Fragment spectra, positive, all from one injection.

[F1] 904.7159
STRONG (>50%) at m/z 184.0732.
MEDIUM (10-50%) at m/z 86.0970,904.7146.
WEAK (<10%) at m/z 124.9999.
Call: Ion C54H99NO7P+, likely [M+H]+ of C54H98NO7P; structure open. Observed at 16.6 min.
Fragment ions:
- 904.7146: C54H99NO7P+ (precursor)
- 184.0732: C5H15NO4P+
- 124.9999: C2H6O4P+
- 86.0970: C5H12N+

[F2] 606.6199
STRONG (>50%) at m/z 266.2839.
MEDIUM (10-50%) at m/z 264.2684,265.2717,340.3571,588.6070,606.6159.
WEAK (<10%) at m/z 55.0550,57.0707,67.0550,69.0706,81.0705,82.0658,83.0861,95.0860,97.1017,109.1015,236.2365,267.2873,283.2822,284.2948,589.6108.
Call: Ion formula C40H80NO2+; adduct and structure open. Observed at 16.6 min.

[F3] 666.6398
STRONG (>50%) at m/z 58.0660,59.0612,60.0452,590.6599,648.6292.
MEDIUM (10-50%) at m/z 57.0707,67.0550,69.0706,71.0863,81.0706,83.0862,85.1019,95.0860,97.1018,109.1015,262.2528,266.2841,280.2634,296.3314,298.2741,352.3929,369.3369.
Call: Likely the lipid Cer 42:1;O3 (C42H83NO4, [M+H]+). Observed at 16.6 min.
Fragment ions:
- 648.6292: C42H82NO3+ loss of H2O
- 369.3369: C23H45O3+
- 298.2741: C18H36NO2+
- 296.3314: C20H42N+
- 266.2841: C18H36N+
- 109.1015: C8H13+
- 97.1018: C7H13+
- 95.0860: C7H11+
- 85.1019: C6H13+
- 83.0862: C6H11+
- 81.0706: C6H9+
- 71.0863: C5H11+
- 69.0706: C5H9+
- 67.0550: C5H7+
- 60.0452: C2H6NO+
- 58.0660: C3H8N+
- 57.0707: C4H9+

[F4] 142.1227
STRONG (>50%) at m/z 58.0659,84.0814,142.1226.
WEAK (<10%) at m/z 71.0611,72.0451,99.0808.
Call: Ion C8H16NO+, likely [M+H]+ of C8H15NO; structure open. Observed at 16.6 min.
Fragment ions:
- 142.1226: C8H16NO+ (precursor)
- 84.0814: C5H10N+ loss of C3H6O
- 72.0451: C3H6NO+ loss of C5H10
- 58.0659: C3H8N+ loss of C5H8O

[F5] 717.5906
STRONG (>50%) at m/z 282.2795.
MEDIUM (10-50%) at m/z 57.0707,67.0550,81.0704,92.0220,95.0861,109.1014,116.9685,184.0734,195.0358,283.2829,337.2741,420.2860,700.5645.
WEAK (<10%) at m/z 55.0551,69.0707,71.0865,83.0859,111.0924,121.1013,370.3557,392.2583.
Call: Low-mass fragments fit 121.1013 C9H13+, 111.0924 C6H11N2+, 109.1014 C8H13+, 95.0861 C7H11+, 83.0859 C6H11+, 81.0704 C6H9+. Observed at 16.6 min.

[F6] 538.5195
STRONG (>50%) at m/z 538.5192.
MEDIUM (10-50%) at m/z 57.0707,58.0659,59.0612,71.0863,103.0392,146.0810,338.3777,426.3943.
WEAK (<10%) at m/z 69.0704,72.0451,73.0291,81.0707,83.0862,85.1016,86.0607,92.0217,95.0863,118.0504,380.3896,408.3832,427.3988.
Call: Low-mass fragments fit 103.0392 C4H7O3+, 95.0863 C7H11+, 85.1016 C6H13+, 83.0862 C6H11+, 72.0451 C3H6NO+, 71.0863 C5H11+, 69.0704 C5H9+. Observed at 16.6 min.

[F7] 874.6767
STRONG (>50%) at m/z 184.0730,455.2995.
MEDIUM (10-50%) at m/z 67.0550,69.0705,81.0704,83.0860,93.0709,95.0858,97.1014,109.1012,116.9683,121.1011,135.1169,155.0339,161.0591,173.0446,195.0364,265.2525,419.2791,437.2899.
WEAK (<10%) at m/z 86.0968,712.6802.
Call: Low-mass fragments fit 135.1169 C10H15+, 121.1011 C9H13+, 109.1012 C8H13+, 97.1014 C7H13+, 95.0858 C7H11+, 86.0968 C5H12N+, 83.0860 C6H11+, 81.0704 C6H9+, 69.0705 C5H9+. Observed at 16.6 min.

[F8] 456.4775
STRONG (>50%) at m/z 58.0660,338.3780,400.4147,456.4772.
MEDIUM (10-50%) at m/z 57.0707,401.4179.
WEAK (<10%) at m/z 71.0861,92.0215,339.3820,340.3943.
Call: Ion C29H62NO2+, likely [M]+ of C29H62NO2; structure open. Observed at 16.7 min.

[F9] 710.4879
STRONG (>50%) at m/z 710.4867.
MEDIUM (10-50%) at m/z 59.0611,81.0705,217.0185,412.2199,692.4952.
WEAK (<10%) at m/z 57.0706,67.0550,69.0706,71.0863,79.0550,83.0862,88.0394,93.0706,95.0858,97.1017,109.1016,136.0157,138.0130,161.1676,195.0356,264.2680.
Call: Low-mass fragments fit 109.1016 C8H13+, 97.1017 C7H13+, 95.0858 C7H11+, 93.0706 C7H9+, 88.0394 C3H6NO2+, 83.0862 C6H11+, 81.0705 C6H9+, 79.0550 C6H7+, 71.0863 C5H11+, 69.0706 C5H9+, 67.0550 C5H7+. Observed at 16.7 min.

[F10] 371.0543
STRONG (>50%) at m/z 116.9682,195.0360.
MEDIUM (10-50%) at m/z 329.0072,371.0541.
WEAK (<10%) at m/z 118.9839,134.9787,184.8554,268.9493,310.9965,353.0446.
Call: Likely metal adduct ion. Observed at 16.7 min.

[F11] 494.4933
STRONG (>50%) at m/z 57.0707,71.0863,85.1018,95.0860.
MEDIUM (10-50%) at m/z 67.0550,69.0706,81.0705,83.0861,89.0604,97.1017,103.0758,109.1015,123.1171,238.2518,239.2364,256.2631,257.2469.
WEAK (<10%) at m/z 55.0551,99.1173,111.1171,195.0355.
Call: Best ion formula, uncertain: C32H64NO2+. Observed at 16.7 min.
Fragment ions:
- 123.1171: C9H15+
- 109.1015: C8H13+
- 103.0758: C5H11O2+
- 97.1017: C7H13+
- 95.0860: C7H11+
- 85.1018: C6H13+
- 83.0861: C6H11+
- 81.0705: C6H9+
- 71.0863: C5H11+
- 69.0706: C5H9+
- 67.0550: C5H7+
- 57.0707: C4H9+
- 55.0551: C4H7+

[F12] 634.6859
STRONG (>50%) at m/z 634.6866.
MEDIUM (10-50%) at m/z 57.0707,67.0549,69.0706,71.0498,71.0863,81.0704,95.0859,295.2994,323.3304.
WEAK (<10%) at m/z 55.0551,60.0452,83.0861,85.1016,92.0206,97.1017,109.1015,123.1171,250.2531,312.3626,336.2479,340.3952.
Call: Low-mass fragments fit 123.1171 C9H15+, 109.1015 C8H13+, 97.1017 C7H13+, 95.0859 C7H11+, 85.1016 C6H13+, 83.0861 C6H11+, 81.0704 C6H9+, 71.0498 C4H7O+, 67.0549 C5H7+. Observed at 16.7 min.

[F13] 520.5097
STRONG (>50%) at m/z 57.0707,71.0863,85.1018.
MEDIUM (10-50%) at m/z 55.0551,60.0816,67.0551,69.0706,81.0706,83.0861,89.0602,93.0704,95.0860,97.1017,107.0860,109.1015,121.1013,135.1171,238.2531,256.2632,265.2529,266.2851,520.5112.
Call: Low-mass fragments fit 135.1171 C10H15+, 121.1013 C9H13+, 109.1015 C8H13+, 107.0860 C8H11+, 97.1017 C7H13+, 95.0860 C7H11+, 93.0704 C7H9+, 89.0602 C4H9O2+, 85.1018 C6H13+, 83.0861 C6H11+, 81.0706 C6H9+, 71.0863 C5H11+. Commonly read as 89.0602 (polyethylene glycol unit), though other structures fit. Observed at 16.7 min.

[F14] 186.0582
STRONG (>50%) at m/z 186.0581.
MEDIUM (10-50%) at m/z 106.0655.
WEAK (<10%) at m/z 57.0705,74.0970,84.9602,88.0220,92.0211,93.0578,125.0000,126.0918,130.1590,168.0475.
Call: Best ion formula, uncertain: C8H12NO2S+. Observed at 16.7 min.
Fragment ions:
- 186.0581: C8H12NO2S+ (precursor)
- 168.0475: C8H10NOS+ loss of H2O
- 126.0918: C7H12NO+ loss of COS
- 106.0655: C7H8N+ loss of CH4O2S
- 93.0578: C6H7N+•
- 88.0220: C3H6NS+ loss of C5H6O2
- 57.0705: C4H9+

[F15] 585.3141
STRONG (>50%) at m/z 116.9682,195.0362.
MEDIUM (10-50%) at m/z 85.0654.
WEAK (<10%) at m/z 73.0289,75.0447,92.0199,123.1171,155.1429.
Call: Low-mass fragments fit 85.0654 C5H9O+, 75.0447 C3H7O2+. Observed at 16.7 min.

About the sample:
Organism: Homo sapiens
Mass spectrometer: Q-Exactive MS
Study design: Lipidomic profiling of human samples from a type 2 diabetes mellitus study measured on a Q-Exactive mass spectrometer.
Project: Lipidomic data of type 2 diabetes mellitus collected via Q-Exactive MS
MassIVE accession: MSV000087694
